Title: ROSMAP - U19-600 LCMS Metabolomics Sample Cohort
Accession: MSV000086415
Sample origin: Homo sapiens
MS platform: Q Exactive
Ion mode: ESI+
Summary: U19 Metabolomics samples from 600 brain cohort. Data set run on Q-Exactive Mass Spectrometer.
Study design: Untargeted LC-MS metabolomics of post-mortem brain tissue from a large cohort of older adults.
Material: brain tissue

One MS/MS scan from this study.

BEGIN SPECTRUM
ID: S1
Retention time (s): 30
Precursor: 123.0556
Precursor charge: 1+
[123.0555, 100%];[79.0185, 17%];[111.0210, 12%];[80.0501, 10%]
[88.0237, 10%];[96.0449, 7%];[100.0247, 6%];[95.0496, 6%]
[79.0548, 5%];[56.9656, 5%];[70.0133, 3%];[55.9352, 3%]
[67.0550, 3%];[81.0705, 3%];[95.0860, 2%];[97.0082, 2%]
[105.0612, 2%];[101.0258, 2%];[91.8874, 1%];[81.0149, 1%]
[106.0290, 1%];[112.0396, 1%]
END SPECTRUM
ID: Tentatively Nicotinamide, NC(=O)c1cccnc1 (C6H6N2O, [M+H]+).
